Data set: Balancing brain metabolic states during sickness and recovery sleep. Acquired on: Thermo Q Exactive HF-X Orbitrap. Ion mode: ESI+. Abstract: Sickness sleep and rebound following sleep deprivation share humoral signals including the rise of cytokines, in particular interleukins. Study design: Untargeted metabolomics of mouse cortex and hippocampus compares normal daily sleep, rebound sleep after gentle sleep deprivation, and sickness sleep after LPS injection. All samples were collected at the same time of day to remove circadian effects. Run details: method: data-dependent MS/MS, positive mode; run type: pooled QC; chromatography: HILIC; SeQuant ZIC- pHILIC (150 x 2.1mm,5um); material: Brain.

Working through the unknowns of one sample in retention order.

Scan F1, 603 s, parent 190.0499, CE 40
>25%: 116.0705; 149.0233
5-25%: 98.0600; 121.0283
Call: Ion formula probably C10H8NO3+. Estimated probability 0.86. The spectrum may be mixed.
Assigned peaks: 121.0283 = C7H5O2+ (C3H3NO lost); 149.0233 = C8H5O3+ (C2H3N lost)

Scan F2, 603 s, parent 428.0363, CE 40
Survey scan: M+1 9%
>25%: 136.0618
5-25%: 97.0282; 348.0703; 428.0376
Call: Tentatively Adenosine 5'-diphosphate, Nc1ncnc2c1ncn2C1OC(COP(=O)(O)OP(=O)(O)O)C(O)C1O (C10H15N5O10P2, [M+H]+). Estimated probability 0.52.
Assigned peaks: 97.0282 = C5H5O2+; 136.0618 = C5H6N5+; 348.0703 = C10H15N5O7P+ (HPO3 lost); 428.0376 = C10H16N5O10P2+ precursor
Chance of each structure for C10H15N5O10P2 [M+H]+: Adenosine 5'-diphosphate, Nc1ncnc2c1ncn2C1OC(COP(=O)(O)OP(=O)(O)O)C(O)C1O 0.52; Adenosine 3',5'-diphosphate, Nc1ncnc2c1ncn2C1OC(COP(=O)(O)O)C(OP(=O)(O)O)C1O 0.05; none of these 0.43

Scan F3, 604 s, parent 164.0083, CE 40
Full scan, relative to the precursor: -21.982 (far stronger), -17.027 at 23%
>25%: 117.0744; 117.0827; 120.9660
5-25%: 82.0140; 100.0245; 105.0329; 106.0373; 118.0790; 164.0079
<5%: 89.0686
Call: Likely Ethanolamine phosphate, NCCOP(=O)(O)O (C2H8NO4P, [M+Na]+). Much of the strong signal is not assigned to this ion.

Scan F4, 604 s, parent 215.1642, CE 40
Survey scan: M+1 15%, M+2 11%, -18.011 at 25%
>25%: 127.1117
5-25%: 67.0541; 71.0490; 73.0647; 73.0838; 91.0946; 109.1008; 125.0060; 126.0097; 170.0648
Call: Ion C12H23O3+, likely [M+H]+ of C12H22O3; structure open. Estimated probability 0.75.
Assigned peaks: 67.0541 = C5H7+ (C7H16O3 lost); 71.0490 = C4H7O+ (C8H16O2 lost); 73.0647 = C4H9O+ (C8H14O2 lost); 109.1008 = C8H13+ (C4H10O3 lost); 127.1117 = C8H15O+ (C4H8O2 lost)

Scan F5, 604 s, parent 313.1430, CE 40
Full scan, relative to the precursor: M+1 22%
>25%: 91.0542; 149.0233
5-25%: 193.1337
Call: [M+H]+ of C19H20O4; probably Benzyl butyl phthalate, CCCCOC(=O)c1ccccc1C(=O)OCc1ccccc1 or a near isomer. Likely class: Benzene and substituted derivatives. Estimated probability 0.86.
Assigned peaks: 91.0542 = C7H7+; 149.0233 = C8H5O3+ (C11H16O lost)
Chance of each structure for C19H20O4 [M+H]+: Benzyl butyl phthalate, CCCCOC(=O)c1ccccc1C(=O)OCc1ccccc1 0.86; none of these 0.14

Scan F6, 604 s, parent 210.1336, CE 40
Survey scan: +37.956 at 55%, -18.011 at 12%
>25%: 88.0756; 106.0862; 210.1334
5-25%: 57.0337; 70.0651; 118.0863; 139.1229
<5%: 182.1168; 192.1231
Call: [M+H]+ of C8H19NO5; probably bis-tris, OCCN(CCO)C(CO)(CO)CO or a near isomer. Estimated probability 0.81.
Assigned peaks: 57.0337 = C3H5O+ (C5H15NO4 lost); 70.0651 = C4H8N+ (C4H12O5 lost); 88.0756 = C4H10NO+ (C4H10O4 lost); 106.0862 = C4H12NO2+ (C4H8O3 lost); 118.0863 = C5H12NO2+ (C3H8O3 lost); 192.1231 = C8H18NO4+ (H2O lost); 210.1334 = C8H20NO5+ precursor
Chance of each structure for C8H19NO5 [M+H]+: bis-tris, OCCN(CCO)C(CO)(CO)CO 0.43; none of these 0.57

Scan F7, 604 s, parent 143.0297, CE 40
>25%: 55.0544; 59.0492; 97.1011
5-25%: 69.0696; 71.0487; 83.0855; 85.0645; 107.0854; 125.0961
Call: Ion formula probably C2H9NO4P+. What was isolated is the M+1 isotope of that ion. The spectrum may be mixed.

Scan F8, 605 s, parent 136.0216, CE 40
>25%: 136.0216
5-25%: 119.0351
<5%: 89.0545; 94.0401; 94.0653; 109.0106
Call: Ion formula probably C7H6NS+. The spectrum may be mixed.

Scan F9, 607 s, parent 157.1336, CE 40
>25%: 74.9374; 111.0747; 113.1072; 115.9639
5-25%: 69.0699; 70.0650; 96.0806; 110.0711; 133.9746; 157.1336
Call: Ion C8H17N2O+, likely [M+H]+ of C8H16N2O; structure open. The spectrum may be mixed.

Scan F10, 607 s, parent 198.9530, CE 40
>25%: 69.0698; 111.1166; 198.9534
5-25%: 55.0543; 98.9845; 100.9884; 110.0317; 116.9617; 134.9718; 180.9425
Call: The ion is CH6NaO6P2+. Much of the strong signal is not assigned to this ion. The spectrum may be mixed.

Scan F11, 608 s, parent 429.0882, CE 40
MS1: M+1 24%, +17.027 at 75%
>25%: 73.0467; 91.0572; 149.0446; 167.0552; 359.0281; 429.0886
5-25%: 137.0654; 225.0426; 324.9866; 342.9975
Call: Reads as siloxane background ion. Estimated probability 0.95.

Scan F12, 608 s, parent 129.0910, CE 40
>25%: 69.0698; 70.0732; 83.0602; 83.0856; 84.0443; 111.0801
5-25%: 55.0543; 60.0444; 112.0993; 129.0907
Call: Ion C7H13O2+, likely [M+H]+ of C7H12O2; structure open. The spectrum may be mixed.

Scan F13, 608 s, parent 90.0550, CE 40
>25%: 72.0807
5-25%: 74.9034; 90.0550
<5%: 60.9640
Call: Ion formula probably C3H8NO2+. Possibly formed in the source. Much of the strong signal is not assigned to this ion.

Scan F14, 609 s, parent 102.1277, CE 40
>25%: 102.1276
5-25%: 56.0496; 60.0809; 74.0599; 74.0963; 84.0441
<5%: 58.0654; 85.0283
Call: The ion is C6H16N+. The spectrum may be mixed.

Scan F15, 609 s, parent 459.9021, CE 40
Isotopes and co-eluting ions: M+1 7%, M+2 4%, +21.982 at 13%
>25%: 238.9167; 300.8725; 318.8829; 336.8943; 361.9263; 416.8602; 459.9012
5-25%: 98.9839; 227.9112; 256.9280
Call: Reads as inorganic or metal-containing ion. Estimated probability 0.80.
